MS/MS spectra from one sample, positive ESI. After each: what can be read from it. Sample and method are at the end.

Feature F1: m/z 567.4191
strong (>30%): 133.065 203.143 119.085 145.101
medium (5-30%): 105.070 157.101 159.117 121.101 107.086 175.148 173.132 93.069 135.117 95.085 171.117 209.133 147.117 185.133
Tentatively 4'-hydroxyechinenone, CC(C=CC=C(C)C=CC1=C(C)C(=O)CCC1(C)C)=CC=CC=C(C)C=CC=C(C)C=CC1=C(C)C(O)CCC1(C)C or a related isomer (C40H54O2, [M+H]+). Likely class: Prenol lipids. Confidence 0.51. RT 19.5 min.
Fragment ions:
- 203.143 = C14H19O+
- 185.133 = C14H17+
- 175.148 = C13H19+
- 173.132 = C13H17+
- 171.117 = C13H15+
- 159.117 = C12H15+
- 157.101 = C12H13+
- 147.117 = C11H15+
- 145.101 = C11H13+
- 135.117 = C10H15+
- 133.065 = C9H9O+
- 121.101 = C9H13+
- 119.085 = C9H11+
- 107.086 = C8H11+
- 105.070 = C8H9+
- 95.085 = C7H11+
- 93.069 = C7H9+
Structure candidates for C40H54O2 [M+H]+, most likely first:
- 0.17 3'-Hydroxyechinenone, CC(C=CC=C(C)C=CC1=C(C)CC(O)CC1(C)C)=CC=CC=C(C)C=CC=C(C)C=CC1=C(C)C(=O)CCC1(C)C
- 0.10 4'-hydroxyechinenone, CC(C=CC=C(C)C=CC1=C(C)C(=O)CCC1(C)C)=CC=CC=C(C)C=CC=C(C)C=CC1=C(C)C(O)CCC1(C)C
- 0.04 CC(C=CC=C(C)C=CC1=C(C)C(=O)CCC1(C)C)=CC=CC=C(C)C=CC=C(C)C=CC1=C(C)CCC(O)C1(C)C
- 0.69 something else

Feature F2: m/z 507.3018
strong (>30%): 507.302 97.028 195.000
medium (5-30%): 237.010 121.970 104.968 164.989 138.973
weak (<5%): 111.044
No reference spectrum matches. No confident formula. Fragments with one fitting formula: 111.044 C6H7O2+, 97.028 C5H5O2+. RT 19.5 min.

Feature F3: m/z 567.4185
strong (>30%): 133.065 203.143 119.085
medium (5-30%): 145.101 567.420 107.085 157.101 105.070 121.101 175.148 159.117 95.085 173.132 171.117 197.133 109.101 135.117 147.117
Tentatively 4'-hydroxyechinenone, CC(C=CC=C(C)C=CC1=C(C)C(=O)CCC1(C)C)=CC=CC=C(C)C=CC=C(C)C=CC1=C(C)C(O)CCC1(C)C or a related isomer (C40H54O2, [M+H]+). Confidence 0.51. RT 19.6 min.
Fragment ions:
- 567.420 = C40H55O2+ precursor
- 203.143 = C14H19O+
- 197.133 = C15H17+
- 175.148 = C13H19+
- 173.132 = C13H17+
- 171.117 = C13H15+
- 159.117 = C12H15+
- 157.101 = C12H13+
- 147.117 = C11H15+
- 145.101 = C11H13+
- 135.117 = C10H15+
- 133.065 = C9H9O+
- 121.101 = C9H13+
- 119.085 = C9H11+
- 109.101 = C8H13+
- 107.085 = C8H11+
- 105.070 = C8H9+
- 95.085 = C7H11+
Structure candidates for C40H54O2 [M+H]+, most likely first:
- 0.17 3'-Hydroxyechinenone, CC(C=CC=C(C)C=CC1=C(C)CC(O)CC1(C)C)=CC=CC=C(C)C=CC=C(C)C=CC1=C(C)C(=O)CCC1(C)C
- 0.10 4'-hydroxyechinenone, CC(C=CC=C(C)C=CC1=C(C)C(=O)CCC1(C)C)=CC=CC=C(C)C=CC=C(C)C=CC1=C(C)C(O)CCC1(C)C
- 0.04 CC(C=CC=C(C)C=CC1=C(C)C(=O)CCC1(C)C)=CC=CC=C(C)C=CC=C(C)C=CC1=C(C)CCC(O)C1(C)C
- 0.69 something else

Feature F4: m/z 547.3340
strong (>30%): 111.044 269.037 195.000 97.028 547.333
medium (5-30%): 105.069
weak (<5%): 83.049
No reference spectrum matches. Formula candidates: C28H48N2NaO7+ (score 0.52, explains 100%). If right, neutral C28H48N2O7, [M+Na]+. Assuming C28H48N2NaO7+: peaks explained: 195.000 C5H4N2NaO5+, 111.044 C6H7O2+, 105.069 C8H9+, 97.028 C5H5O2+. RT 19.7 min.

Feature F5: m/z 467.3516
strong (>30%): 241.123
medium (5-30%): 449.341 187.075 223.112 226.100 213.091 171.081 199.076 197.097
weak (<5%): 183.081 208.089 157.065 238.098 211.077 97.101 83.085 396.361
Ion formula C31H47O3+; adduct and structure open. RT 19.7 min.

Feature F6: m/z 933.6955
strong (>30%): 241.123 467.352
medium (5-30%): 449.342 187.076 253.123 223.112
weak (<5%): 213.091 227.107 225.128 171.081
Tentative composition C62H93O6+. Another ion of the same compound would help confirm this. RT 19.7 min.

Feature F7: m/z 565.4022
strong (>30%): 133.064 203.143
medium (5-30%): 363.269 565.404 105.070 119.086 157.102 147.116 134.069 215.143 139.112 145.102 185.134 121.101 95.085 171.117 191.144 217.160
Likely Canthaxanthin (Euglenanone), CC(C=CC=C(C)C=CC1=C(C)C(=O)CCC1(C)C)=CC=CC=C(C)C=CC=C(C)C=CC1=C(C)C(=O)CCC1(C)C (C40H52O2, [M+H]+). Likely class: Prenol lipids. Confidence 0.72. RT 20.0 min.
Fragment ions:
- 565.404 = C40H53O2+ precursor
- 215.143 = C15H19O+
- 203.143 = C14H19O+ (piece *C=C(C)C=CC1=C(C)C(=O)CCC1(C)C)
- 171.117 = C13H15+
- 147.116 = C11H15+
- 145.102 = C11H13+
- 139.112 = C9H15O+ (piece *C1=C(C)C(=O)CCC1(C)C)
- 133.064 = C9H9O+
- 121.101 = C9H13+
- 119.086 = C9H11+
- 105.070 = C8H9+
- 95.085 = C7H11+
Structure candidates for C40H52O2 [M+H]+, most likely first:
- 0.72 Canthaxanthin (Euglenanone), CC(C=CC=C(C)C=CC1=C(C)C(=O)CCC1(C)C)=CC=CC=C(C)C=CC=C(C)C=CC1=C(C)C(=O)CCC1(C)C
- 0.05 CC(C=CC=C(C)C=CC1=CC(=O)C(C)CC1(C)C)=CC=CC=C(C)C=CC=C(C)C=CC1=C(C)C(=O)CCC1(C)C
- 0.03 CC(C=CC=C(C)C=CC1=C(C)C(=O)CCC1(C)C)=CC=CC=C(C)C=CC=C(C)C=CC1C=C(C)C(=O)CC1(C)C
- 0.20 something else

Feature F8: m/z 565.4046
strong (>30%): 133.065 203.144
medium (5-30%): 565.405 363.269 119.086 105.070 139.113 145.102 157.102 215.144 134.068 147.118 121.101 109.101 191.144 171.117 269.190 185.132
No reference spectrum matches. No confident formula. Fragments with one fitting formula: 171.117 C13H15+, 121.101 C9H13+, 109.101 C8H13+, 105.070 C8H9+. RT 20.0 min.

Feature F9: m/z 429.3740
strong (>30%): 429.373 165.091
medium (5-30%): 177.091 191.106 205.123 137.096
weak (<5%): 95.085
Likely formula C29H48O2 ([M+H]+, ion C29H49O2+). Confidence 0.81. RT 20.3 min.
Fragment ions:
- 429.373 = C29H49O2+ precursor
- 205.123 = C13H17O2+
- 191.106 = C12H15O2+
- 177.091 = C11H13O2+
- 165.091 = C10H13O2+
- 137.096 = C9H13O+
- 95.085 = C7H11+
Structure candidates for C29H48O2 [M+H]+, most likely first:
- 0.19 Cc1c(C)c2c(c(C)c1O)CCC(C)(C=CCC(C)CCCC(C)CCCC(C)C)O2
- 0.05 Cc1c(C)c2c(c(C)c1O)CCC(C)(CCCC(C)CCCC(C)CCC1CC1C)O2
- 0.04 C=C(C)C(CCC(C)CCCC(C)C)CCC1(C)CCc2c(C)c(O)c(C)c(C)c2O1
- 0.03 CCCCCCCCCCCCCC=CCC1(C)CCc2c(C)c(O)c(C)c(C)c2O1
- 0.69 something else

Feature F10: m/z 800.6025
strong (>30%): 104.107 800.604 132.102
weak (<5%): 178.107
Tentative composition C48H82NO8+. RT 21.5 min.
Fragment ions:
- 800.604 = C48H82NO8+ precursor
- 178.107 = C7H16NO4+
- 132.102 = C6H14NO2+
- 104.107 = C5H14NO+

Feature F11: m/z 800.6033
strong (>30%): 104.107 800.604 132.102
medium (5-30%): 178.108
Tentative composition C48H82NO8+. RT 21.6 min.
Fragment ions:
- 800.604 = C48H82NO8+ precursor
- 132.102 = C6H14NO2+
- 104.107 = C5H14NO+

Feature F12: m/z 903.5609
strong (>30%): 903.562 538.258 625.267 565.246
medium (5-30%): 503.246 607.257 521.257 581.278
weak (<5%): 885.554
Tentatively C=Cc1c(C)c2cc3nc(c4c5nc(cc6[nH]c(cc1[nH]2)c(C)c6CC)C(C)=C5C(=O)OC4(O)C(=O)OC)C(CCC(=O)OCC=C(C)CCCC(C)CCCC(C)CCCC(C)C)C3C or a related isomer (C55H74N4O7, [M+H]+). Likely class: Tetrapyrroles and derivatives. Confidence 0.60. RT 21.9 min.
Fragment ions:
- 903.562 = C55H75N4O7+ precursor
- 607.257 = C37H37NO7+•
- 565.246 = C35H35NO6+•
- 538.258 = C34H36NO5+
- 503.246 = C34H33NO3+•
Structure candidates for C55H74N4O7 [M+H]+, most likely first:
- 0.60 C=Cc1c(C)c2cc3nc(c4c5nc(cc6[nH]c(cc1[nH]2)c(C)c6CC)C(C)=C5C(=O)OC4(O)C(=O)OC)C(CCC(=O)OCC=C(C)CCCC(C)CCCC(C)CCCC(C)C)C3C
- 0.40 something else

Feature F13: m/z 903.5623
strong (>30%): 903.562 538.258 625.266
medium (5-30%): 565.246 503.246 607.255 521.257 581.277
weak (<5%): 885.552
Tentatively C=Cc1c(C)c2cc3nc(c4c5nc(cc6[nH]c(cc1[nH]2)c(C)c6CC)C(C)=C5C(=O)OC4(O)C(=O)OC)C(CCC(=O)OCC=C(C)CCCC(C)CCCC(C)CCCC(C)C)C3C or a related isomer (C55H74N4O7, [M+H]+). Likely class: Tetrapyrroles and derivatives. Confidence 0.60. RT 21.9 min.
Fragment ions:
- 903.562 = C55H75N4O7+ precursor
- 885.552 = C55H73N4O6+
- 625.266 = C35H37N4O7+
- 581.277 = C36H39NO6+•
- 565.246 = C35H35NO6+•
- 538.258 = C34H36NO5+
- 521.257 = C34H35NO4+•
- 503.246 = C34H33NO3+•
Structure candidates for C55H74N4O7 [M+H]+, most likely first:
- 0.60 C=Cc1c(C)c2cc3nc(c4c5nc(cc6[nH]c(cc1[nH]2)c(C)c6CC)C(C)=C5C(=O)OC4(O)C(=O)OC)C(CCC(=O)OCC=C(C)CCCC(C)CCCC(C)CCCC(C)C)C3C
- 0.40 something else

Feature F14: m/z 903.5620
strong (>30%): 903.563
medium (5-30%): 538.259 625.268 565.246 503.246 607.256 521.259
Tentatively C=Cc1c(C)c2cc3nc(c4c5nc(cc6[nH]c(cc1[nH]2)c(C)c6CC)C(C)=C5C(=O)OC4(O)C(=O)OC)C(CCC(=O)OCC=C(C)CCCC(C)CCCC(C)CCCC(C)C)C3C or a related isomer (C55H74N4O7, [M+H]+). Likely class: Tetrapyrroles and derivatives. Confidence 0.63. RT 22.1 min.
Fragment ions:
- 903.563 = C55H75N4O7+ precursor
- 607.256 = C37H37NO7+•
- 565.246 = C35H35NO6+•
- 538.259 = C34H36NO5+
- 503.246 = C34H33NO3+•
Structure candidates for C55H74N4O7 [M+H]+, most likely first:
- 0.63 C=Cc1c(C)c2cc3nc(c4c5nc(cc6[nH]c(cc1[nH]2)c(C)c6CC)C(C)=C5C(=O)OC4(O)C(=O)OC)C(CCC(=O)OCC=C(C)CCCC(C)CCCC(C)CCCC(C)C)C3C
- 0.37 something else

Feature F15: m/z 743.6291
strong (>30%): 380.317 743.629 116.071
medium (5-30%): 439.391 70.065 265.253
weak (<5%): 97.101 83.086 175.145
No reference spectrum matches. Formula candidates: C46H83N2O5+ (score 0.24, explains 87%). Fragments with one fitting formula: 116.071 C5H10NO2+, 70.065 C4H8N+. RT 22.5 min.

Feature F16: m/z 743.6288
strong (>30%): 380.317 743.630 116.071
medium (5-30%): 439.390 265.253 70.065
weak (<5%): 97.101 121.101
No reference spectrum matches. No confident formula. Fragments with one fitting formula: 116.071 C5H10NO2+, 70.065 C4H8N+. RT 22.5 min.

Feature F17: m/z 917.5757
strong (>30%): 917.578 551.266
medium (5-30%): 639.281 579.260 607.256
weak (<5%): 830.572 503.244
Tentative composition C56H77N4O7+. Confidence 0.63. RT 23.2 min.
Fragment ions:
- 917.578 = C56H77N4O7+ precursor
- 830.572 = C55H76NO5+
- 639.281 = C36H39N4O7+
- 607.256 = C37H37NO7+•
- 551.266 = C35H37NO5+•
Structure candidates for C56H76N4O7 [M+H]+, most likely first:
- 0.28 C=Cc1c(C)c2cc3nc(c4c5nc(cc6[nH]c(cc1[nH]2)c(C)c6CC)C(C)=C5C(=O)OC4(OC)C(=O)OC)C(CCC(=O)OCC=C(C)CCCC(C)CCCC(C)CCCC(C)C)C3C
- 0.03 C=Cc1c2[nH]c(c1C)C=C1N=C(C(=C(O)C(=O)OC)C3=NC(=CC4=NC(=C2)C(C)=C4CC)C(C)=C3C(=O)OC)C(CCC(=O)OCC=C(C)CCCC(C)CCCC(C)CCCC(C)C)C1C
- 0.69 something else

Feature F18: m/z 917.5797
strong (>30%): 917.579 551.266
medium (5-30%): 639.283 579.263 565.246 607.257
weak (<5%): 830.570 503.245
Tentative composition C56H77N4O7+. Confidence 0.63. RT 23.3 min.
Fragment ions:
- 917.579 = C56H77N4O7+ precursor
- 830.570 = C55H76NO5+
- 607.257 = C37H37NO7+•
- 565.246 = C35H35NO6+•
Structure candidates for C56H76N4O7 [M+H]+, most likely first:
- 0.28 C=Cc1c(C)c2cc3nc(c4c5nc(cc6[nH]c(cc1[nH]2)c(C)c6CC)C(C)=C5C(=O)OC4(OC)C(=O)OC)C(CCC(=O)OCC=C(C)CCCC(C)CCCC(C)CCCC(C)C)C3C
- 0.03 C=Cc1c2[nH]c(c1C)C=C1N=C(C(=C(O)C(=O)OC)C3=NC(=CC4=NC(=C2)C(C)=C4CC)C(C)=C3C(=O)OC)C(CCC(=O)OCC=C(C)CCCC(C)CCCC(C)CCCC(C)C)C1C
- 0.69 something else

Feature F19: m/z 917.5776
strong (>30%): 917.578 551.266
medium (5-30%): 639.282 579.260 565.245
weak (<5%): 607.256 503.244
Tentative composition C56H77N4O7+. Confidence 0.63. RT 23.3 min.
Fragment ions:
- 917.578 = C56H77N4O7+ precursor
- 639.282 = C36H39N4O7+
- 579.260 = C34H35N4O5+
Structure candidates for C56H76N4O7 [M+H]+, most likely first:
- 0.28 C=Cc1c(C)c2cc3nc(c4c5nc(cc6[nH]c(cc1[nH]2)c(C)c6CC)C(C)=C5C(=O)OC4(OC)C(=O)OC)C(CCC(=O)OCC=C(C)CCCC(C)CCCC(C)CCCC(C)C)C3C
- 0.03 C=Cc1c2[nH]c(c1C)C=C1N=C(C(=C(O)C(=O)OC)C3=NC(=CC4=NC(=C2)C(C)=C4CC)C(C)=C3C(=O)OC)C(CCC(=O)OCC=C(C)CCCC(C)CCCC(C)CCCC(C)C)C1C
- 0.69 something else

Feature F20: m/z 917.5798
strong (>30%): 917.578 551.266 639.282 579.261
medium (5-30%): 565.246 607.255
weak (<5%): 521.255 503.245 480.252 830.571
Tentative composition C56H77N4O7+. Confidence 0.63. RT 23.5 min.
Fragment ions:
- 917.578 = C56H77N4O7+ precursor
- 830.571 = C55H76NO5+
- 579.261 = C36H37NO6+•
- 565.246 = C35H35NO6+•
- 551.266 = C35H37NO5+•
- 503.245 = C37H31N2+
- 480.252 = C32H34NO3+
Structure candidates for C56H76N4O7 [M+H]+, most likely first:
- 0.29 C=Cc1c(C)c2cc3nc(c4c5nc(cc6[nH]c(cc1[nH]2)c(C)c6CC)C(C)=C5C(=O)OC4(OC)C(=O)OC)C(CCC(=O)OCC=C(C)CCCC(C)CCCC(C)CCCC(C)C)C3C
- 0.03 C=Cc1c2[nH]c(c1C)C=C1N=C(C(=C(O)C(=O)OC)C3=NC(=CC4=NC(=C2)C(C)=C4CC)C(C)=C3C(=O)OC)C(CCC(=O)OCC=C(C)CCCC(C)CCCC(C)CCCC(C)C)C1C
- 0.68 something else

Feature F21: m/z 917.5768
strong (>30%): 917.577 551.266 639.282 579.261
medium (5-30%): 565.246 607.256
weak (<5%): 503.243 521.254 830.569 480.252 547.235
Tentative composition C56H77N4O7+. Confidence 0.63. RT 23.5 min.
Fragment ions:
- 917.577 = C56H77N4O7+ precursor
- 639.282 = C36H39N4O7+
- 607.256 = C37H37NO7+•
- 565.246 = C35H35NO6+•
- 480.252 = C32H34NO3+
Structure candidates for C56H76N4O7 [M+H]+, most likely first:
- 0.28 C=Cc1c(C)c2cc3nc(c4c5nc(cc6[nH]c(cc1[nH]2)c(C)c6CC)C(C)=C5C(=O)OC4(OC)C(=O)OC)C(CCC(=O)OCC=C(C)CCCC(C)CCCC(C)CCCC(C)C)C3C
- 0.03 C=Cc1c2[nH]c(c1C)C=C1N=C(C(=C(O)C(=O)OC)C3=NC(=CC4=NC(=C2)C(C)=C4CC)C(C)=C3C(=O)OC)C(CCC(=O)OCC=C(C)CCCC(C)CCCC(C)CCCC(C)C)C1C
- 0.69 something else

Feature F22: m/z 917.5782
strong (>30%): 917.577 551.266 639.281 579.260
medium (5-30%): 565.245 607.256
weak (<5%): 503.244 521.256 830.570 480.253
Tentative composition C56H77N4O7+. Confidence 0.63. RT 23.5 min.
Fragment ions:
- 917.577 = C56H77N4O7+ precursor
- 830.570 = C55H76NO5+
- 639.281 = C36H39N4O7+
- 480.253 = C32H34NO3+
Structure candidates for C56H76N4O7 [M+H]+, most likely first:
- 0.29 C=Cc1c(C)c2cc3nc(c4c5nc(cc6[nH]c(cc1[nH]2)c(C)c6CC)C(C)=C5C(=O)OC4(OC)C(=O)OC)C(CCC(=O)OCC=C(C)CCCC(C)CCCC(C)CCCC(C)C)C3C
- 0.03 C=Cc1c2[nH]c(c1C)C=C1N=C(C(=C(O)C(=O)OC)C3=NC(=CC4=NC(=C2)C(C)=C4CC)C(C)=C3C(=O)OC)C(CCC(=O)OCC=C(C)CCCC(C)CCCC(C)CCCC(C)C)C1C
- 0.68 something else

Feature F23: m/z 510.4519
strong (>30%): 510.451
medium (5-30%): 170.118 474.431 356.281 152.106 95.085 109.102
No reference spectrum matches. No confident formula. Mass differences fit 2 H2O to 474.431. Fragments with one fitting formula: 95.085 C7H11+. RT 23.9 min.

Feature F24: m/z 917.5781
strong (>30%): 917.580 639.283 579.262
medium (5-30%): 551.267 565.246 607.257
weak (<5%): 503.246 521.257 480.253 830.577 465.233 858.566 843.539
Tentative composition C56H77N4O7+. Confidence 0.63. RT 24.0 min.
Fragment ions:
- 917.580 = C56H77N4O7+ precursor
- 607.257 = C37H37NO7+•
- 579.262 = C36H37NO6+•
- 565.246 = C35H35NO6+•
- 551.267 = C35H37NO5+•
- 521.257 = C34H35NO4+•
- 503.246 = C37H31N2+
- 480.253 = C32H34NO3+
Structure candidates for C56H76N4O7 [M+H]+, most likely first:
- 0.21 C=Cc1c(C)c2cc3nc(c4c5nc(cc6[nH]c(cc1[nH]2)c(C)c6CC)C(C)=C5C(=O)OC4(OC)C(=O)OC)C(CCC(=O)OCC=C(C)CCCC(C)CCCC(C)CCCC(C)C)C3C
- 0.03 C=Cc1c2[nH]c(c1C)C=C1N=C(C(=C(O)C(=O)OC)C3=NC(=CC4=NC(=C2)C(C)=C4CC)C(C)=C3C(=O)OC)C(CCC(=O)OCC=C(C)CCCC(C)CCCC(C)CCCC(C)C)C1C
- 0.76 something else

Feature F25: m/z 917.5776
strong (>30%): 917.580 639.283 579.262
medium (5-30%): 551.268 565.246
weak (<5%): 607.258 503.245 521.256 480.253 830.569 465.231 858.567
Tentative composition C56H77N4O7+. RT 24.0 min.

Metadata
Organism or sample type: Dichothrix
Acquired on: impact II
Preparation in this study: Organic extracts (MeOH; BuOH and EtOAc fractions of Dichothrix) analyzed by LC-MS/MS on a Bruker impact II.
Sample metadata: extract: ethyl acetate
Data set: Sea Urchin Feeding studies
